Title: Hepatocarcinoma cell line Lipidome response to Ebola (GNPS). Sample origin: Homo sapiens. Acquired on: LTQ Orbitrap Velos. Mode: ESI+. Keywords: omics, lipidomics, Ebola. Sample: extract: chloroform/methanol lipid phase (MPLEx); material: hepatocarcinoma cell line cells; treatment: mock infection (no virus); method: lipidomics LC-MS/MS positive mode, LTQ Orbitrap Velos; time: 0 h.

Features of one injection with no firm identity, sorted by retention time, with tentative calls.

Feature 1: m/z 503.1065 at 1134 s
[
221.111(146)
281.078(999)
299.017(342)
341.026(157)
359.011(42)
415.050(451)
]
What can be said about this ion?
Likely siloxane background ion. A better scan would help confirm this.

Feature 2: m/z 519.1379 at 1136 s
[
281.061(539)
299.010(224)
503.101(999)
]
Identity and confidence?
Likely siloxane background ion. A better scan would help confirm this.

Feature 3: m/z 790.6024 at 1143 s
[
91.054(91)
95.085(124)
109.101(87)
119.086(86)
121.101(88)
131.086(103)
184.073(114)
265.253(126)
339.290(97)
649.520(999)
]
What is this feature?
By mass alone: 131.086 C10H11+, 121.101 C9H13+, 119.086 C9H11+, 109.101 C8H13+, 95.085 C7H11+, 91.054 C7H7+.

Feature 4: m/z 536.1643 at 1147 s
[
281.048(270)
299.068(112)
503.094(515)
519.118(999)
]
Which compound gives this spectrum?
Likely siloxane background ion. A better scan would help confirm this.

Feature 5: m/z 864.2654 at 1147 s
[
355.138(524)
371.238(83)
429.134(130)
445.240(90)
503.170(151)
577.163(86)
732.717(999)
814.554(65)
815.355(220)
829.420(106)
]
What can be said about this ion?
Likely siloxane background ion. A better scan would help confirm this.

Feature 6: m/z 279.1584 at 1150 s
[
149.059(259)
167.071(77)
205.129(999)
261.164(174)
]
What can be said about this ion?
Best ion formula, uncertain: C16H23O4+. Some main peaks are unassigned, so the spectrum may be mixed.

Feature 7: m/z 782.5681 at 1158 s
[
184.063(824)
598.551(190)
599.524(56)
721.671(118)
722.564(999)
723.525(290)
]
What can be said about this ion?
Best ion formula, uncertain: C44H81NO8P+.

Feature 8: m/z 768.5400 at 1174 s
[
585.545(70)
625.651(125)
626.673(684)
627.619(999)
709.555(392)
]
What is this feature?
Best ion formula, uncertain: C43H77NO8P+. What was isolated is the M+2 isotope of that ion.
